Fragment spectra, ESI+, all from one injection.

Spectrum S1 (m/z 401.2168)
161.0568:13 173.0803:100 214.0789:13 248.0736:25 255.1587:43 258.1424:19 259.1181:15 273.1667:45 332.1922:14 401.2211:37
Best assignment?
Ion formula probably C20H33O8+. Much of the strong signal is not assigned to this ion. RT = 5.9 min

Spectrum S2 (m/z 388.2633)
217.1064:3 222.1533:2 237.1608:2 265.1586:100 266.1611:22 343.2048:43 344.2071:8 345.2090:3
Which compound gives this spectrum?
Ion formula probably C27H34NO+. Confidence 0.79. RT = 5.9 min.
Peak assignments: 265.1586 C19H21O+; 343.2048 C25H27O+ (C2H7N lost)

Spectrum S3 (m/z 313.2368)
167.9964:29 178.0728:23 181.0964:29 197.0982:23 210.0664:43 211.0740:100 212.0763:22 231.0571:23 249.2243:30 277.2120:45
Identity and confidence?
Ion formula probably C18H33O4+. Much of the strong signal is not assigned to this ion. RT = 5.9 min

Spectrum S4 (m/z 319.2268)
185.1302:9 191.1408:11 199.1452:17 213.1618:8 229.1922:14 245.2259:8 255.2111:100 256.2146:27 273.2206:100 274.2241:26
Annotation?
Composition C20H31O3+; not identified further. A better scan would help confirm this. Confidence 0.98. RT = 5.9 min.
Peak assignments: 245.2259 C18H29+ (C2H2O3 lost); 255.2111 C19H27+ (CH2O2 + H2O lost); 273.2206 C19H29O+ (CH2O2 lost)

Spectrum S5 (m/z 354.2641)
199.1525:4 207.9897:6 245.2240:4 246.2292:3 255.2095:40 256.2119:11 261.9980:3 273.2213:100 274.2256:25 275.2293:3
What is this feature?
Composition C20H36NO4+; not identified further. A better scan would help confirm this. Confidence 0.96. RT = 5.9 min.
Peak assignments: 255.2095 C19H27+ (CH9NO4 lost); 273.2213 C19H29O+ (CH7NO3 lost)
Chance of each structure for C20H32O4 [M+NH4]+: Dihydroflexibilide, CC1=CCCC(C)(O)C2CC(CCC3(C)OC3CC1)C(C)C(=O)O2, p=0.16; something else, p=0.84

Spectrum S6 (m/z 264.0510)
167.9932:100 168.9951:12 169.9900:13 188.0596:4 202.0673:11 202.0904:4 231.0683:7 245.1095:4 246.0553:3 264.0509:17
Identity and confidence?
Ion formula probably C13H14NOS2+. A better scan would help confirm this. Confidence 0.73. RT = 6.0 min.
Peak assignments: 167.9932 C7H6NS2+ (C6H8O lost); 264.0509 C13H14NOS2+ precursor
Chance of each structure for C13H13NOS2 [M+H]+: 2-(1,3-benzothiazol-2-ylsulfanyl)cyclohexan-1-one, O=C1CCCCC1Sc1nc2ccccc2s1, p=0.29; something else, p=0.71

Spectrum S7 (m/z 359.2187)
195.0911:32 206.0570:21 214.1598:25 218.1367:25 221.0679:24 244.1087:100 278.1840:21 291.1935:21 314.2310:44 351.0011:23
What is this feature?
Ion formula probably C20H32NaO4+. A better scan would help confirm this. RT = 6.0 min

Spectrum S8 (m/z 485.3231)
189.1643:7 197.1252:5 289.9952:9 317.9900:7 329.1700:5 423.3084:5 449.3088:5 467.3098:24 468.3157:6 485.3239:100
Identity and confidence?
Composition C30H45O5+; not identified further. A better scan would help confirm this. RT = 6.0 min

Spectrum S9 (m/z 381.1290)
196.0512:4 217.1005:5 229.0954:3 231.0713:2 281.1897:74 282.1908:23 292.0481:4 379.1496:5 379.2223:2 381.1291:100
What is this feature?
Ion formula probably C20H22NaO6+. A better scan would help confirm this. RT = 6.1 min

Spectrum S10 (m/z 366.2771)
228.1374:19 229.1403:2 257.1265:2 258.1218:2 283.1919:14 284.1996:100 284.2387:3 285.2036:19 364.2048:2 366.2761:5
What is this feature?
Ranked ion formulas (unconfirmed): C25H36NO+, score 0.35. RT = 6.2 min

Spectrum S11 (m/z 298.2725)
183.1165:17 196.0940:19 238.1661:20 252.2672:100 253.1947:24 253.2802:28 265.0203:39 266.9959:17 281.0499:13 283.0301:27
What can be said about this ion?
Composition C18H36NO2+; not identified further. A better scan would help confirm this. Much of the strong signal is not assigned to this ion. RT = 6.2 min

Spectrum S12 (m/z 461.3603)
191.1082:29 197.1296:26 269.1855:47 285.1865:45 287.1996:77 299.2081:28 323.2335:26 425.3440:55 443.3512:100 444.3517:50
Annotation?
Composition C29H49O4+; not identified further. A better scan would help confirm this. Much of the strong signal is not assigned to this ion. RT = 6.2 min

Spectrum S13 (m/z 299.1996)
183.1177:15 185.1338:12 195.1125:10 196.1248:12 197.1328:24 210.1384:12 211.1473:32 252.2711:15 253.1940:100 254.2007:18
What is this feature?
Composition C20H27O2+; not identified further. A better scan would help confirm this. Confidence 0.95. RT = 6.2 min.
Peak assignments: 196.1248 C15H16+•; 197.1328 C15H17+; 211.1473 C16H19+ (C4H8O2 lost); 253.1940 C19H25+ (CH2O2 lost)

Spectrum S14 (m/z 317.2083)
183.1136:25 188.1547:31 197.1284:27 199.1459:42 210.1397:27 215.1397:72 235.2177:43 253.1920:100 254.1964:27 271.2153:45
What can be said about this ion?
Composition C18H30NaO3+; not identified further. A better scan would help confirm this. RT = 6.2 min

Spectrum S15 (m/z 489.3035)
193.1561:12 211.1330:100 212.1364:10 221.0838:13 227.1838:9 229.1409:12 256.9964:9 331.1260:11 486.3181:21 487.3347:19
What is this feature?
Ion formula probably C25H45O9+. This ion alone may not settle the call. Confidence 0.51. RT = 6.2 min.
Peak assignments: 211.1330 C12H19O3+

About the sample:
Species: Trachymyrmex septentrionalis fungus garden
MS platform: maXis
Run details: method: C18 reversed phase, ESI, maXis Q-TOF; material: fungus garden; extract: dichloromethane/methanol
Study: NSF T septentrionalis Fungus Gardens Extracts 01
